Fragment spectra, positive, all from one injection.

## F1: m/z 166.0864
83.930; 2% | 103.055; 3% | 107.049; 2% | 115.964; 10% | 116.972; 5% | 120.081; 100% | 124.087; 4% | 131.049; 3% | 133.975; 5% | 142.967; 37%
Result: Tentatively Phenylalanine, NC(Cc1ccccc1)C(=O)O (C9H11NO2, [M+H]+). The call may need more than this one scan. Eluted at 8.6 min.
Structure candidates for C9H11NO2 [M+H]+, most likely first: Phenylalanine, NC(Cc1ccccc1)C(=O)O: 0.63; something else: 0.37
Peak formulas, by exact mass: 120.081 = C8H10N+ loss of CH2O2

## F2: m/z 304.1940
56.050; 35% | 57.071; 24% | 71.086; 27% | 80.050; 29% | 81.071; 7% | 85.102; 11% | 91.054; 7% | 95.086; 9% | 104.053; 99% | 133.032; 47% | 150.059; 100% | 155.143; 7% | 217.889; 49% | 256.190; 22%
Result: [M+H]+ of C15H29NO3S, probably 2-(decanoylamino)-4-methylsulfanylbutanoic acid, CCCCCCCCCC(=O)NC(CCSC)C(=O)O. Likely class: Carboxylic acids and derivatives. Eluted at 4.8 min.
Structure candidates for C15H29NO3S [M+H]+, most likely first: 2-(decanoylamino)-4-methylsulfanylbutanoic acid, CCCCCCCCCC(=O)NC(CCSC)C(=O)O: 0.80; something else: 0.20
Peak formulas, by exact mass: 56.050 = C3H6N+; 57.071 = C4H9+ (piece *CCCC); 71.086 = C5H11+ (piece *CCCCC); 80.050 = C5H6N+; 81.071 = C6H9+; 85.102 = C6H13+ (piece *CCCCCC); 91.054 = C7H7+; 95.086 = C7H11+; 104.053 = C4H10NS+; 133.032 = C5H9O2S+ (piece *C(CCSC)C(=O)O); 150.059 = C5H12NO2S+ (piece *NC(CCSC)C(=O)O); 155.143 = C10H19O+ (piece *C(=O)CCCCCCCCC)

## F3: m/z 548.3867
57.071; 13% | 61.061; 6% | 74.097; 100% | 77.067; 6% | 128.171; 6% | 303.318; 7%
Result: Candidate ion formulas, none certain: C32H55NO4P+, score 0.12. Fragments with one fitting formula: 74.097 C4H12N+. Eluted at 5.9 min.

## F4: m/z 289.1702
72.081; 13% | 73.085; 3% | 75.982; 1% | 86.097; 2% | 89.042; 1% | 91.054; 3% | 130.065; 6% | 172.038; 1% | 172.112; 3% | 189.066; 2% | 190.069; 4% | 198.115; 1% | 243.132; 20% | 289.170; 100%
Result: Fragments with one fitting formula: 130.065 C9H8N+, 91.054 C7H7+, 86.097 C5H12N+. Often a marker: 130.065 (indole methylene), 91.054 (benzyl or tropylium); isomers are possible. Eluted at 3.3 min.

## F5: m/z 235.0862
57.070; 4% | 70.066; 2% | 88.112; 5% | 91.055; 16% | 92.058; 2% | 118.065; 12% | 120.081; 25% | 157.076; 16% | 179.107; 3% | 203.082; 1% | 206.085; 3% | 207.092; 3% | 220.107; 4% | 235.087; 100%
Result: Mass differences fit CO to 207.092. Fragments with one fitting formula: 120.081 C8H10N+, 118.065 C8H8N+, 91.055 C7H7+, 88.112 C5H14N+. Often a marker: 120.081 (phenylalanine immonium), 91.055 (benzyl or tropylium); isomers are possible. Eluted at 2.4 min.

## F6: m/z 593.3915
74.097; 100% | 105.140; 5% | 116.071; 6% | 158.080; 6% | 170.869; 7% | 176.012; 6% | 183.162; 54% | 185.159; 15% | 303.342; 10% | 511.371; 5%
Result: Fragments with one fitting formula: 116.071 C5H10NO2+, 74.097 C4H12N+. Eluted at 1.2 min.

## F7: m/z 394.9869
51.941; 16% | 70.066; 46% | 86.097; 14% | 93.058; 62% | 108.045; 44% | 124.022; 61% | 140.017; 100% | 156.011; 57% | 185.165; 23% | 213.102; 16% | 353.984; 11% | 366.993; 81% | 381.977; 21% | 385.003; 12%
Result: Mass differences fit CO to 366.993. Fragments with one fitting formula: 108.045 C6H6NO+, 86.097 C5H12N+. Eluted at 2.1 min.

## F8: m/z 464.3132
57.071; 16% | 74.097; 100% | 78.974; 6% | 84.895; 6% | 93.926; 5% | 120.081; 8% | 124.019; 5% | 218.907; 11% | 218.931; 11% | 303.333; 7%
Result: Candidate ion formulas, none certain: C23H47NO6P+, score 0.18. Fragments with one fitting formula: 120.081 C8H10N+, 74.097 C4H12N+. Eluted at 4.5 min.

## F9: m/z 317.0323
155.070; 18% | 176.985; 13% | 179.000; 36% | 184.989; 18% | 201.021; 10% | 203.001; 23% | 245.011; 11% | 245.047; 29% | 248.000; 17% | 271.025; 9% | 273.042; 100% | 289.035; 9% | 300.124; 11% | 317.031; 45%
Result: Mass differences fit CO2 to 273.042, C5H8O4 to 184.989. Fragments with one fitting formula: 155.070 C8H11O3+. Eluted at 1.8 min.

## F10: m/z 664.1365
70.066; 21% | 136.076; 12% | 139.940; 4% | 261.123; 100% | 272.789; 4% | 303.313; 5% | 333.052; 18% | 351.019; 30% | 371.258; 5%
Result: Fragments with one fitting formula: 136.076 C8H10NO+, 70.066 C4H8N+. Often a marker: 70.066 (proline immonium); isomers are possible. Eluted at 1.0 min.

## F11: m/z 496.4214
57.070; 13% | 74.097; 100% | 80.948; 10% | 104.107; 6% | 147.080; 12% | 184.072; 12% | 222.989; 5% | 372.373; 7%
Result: Fragments with one fitting formula: 147.080 C10H11O+, 104.107 C5H14NO+, 74.097 C4H12N+. Eluted at 5.0 min.

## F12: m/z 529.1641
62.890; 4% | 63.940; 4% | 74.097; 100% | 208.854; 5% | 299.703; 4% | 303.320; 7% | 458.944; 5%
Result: Candidate ion formulas, none certain: C26H29N2O8S+, score 0.09. Fragments with one fitting formula: 74.097 C4H12N+. Eluted at 2.9 min.

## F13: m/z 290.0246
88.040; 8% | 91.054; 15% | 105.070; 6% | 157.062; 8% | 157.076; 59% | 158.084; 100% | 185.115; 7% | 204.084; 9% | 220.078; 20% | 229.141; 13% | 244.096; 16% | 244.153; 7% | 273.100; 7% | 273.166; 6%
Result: Candidate ion formulas, none certain: C14H10Cl2N3+, score 0.35. Fragments with one fitting formula: 88.040 C3H6NO2+. Eluted at 2.1 min.

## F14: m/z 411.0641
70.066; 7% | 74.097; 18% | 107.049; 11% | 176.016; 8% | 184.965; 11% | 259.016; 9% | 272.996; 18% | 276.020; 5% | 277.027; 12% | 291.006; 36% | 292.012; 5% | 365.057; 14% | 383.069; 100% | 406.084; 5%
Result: Mass differences fit CO to 383.069. Fragments with one fitting formula: 107.049 C7H7O+, 70.066 C4H8N+. Eluted at 2.0 min.

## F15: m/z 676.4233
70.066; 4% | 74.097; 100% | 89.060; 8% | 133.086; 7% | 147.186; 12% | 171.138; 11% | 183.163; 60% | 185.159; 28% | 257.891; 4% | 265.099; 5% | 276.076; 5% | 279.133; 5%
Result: Fragments with one fitting formula: 171.138 C10H19O2+, 133.086 C6H13O3+, 89.060 C4H9O2+. Eluted at 4.0 min.

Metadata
Source: Bacillus subtilis
Run details: treatment: sulfamethoxazole
Title: ChemProp2-Xenobiotic Metabolism
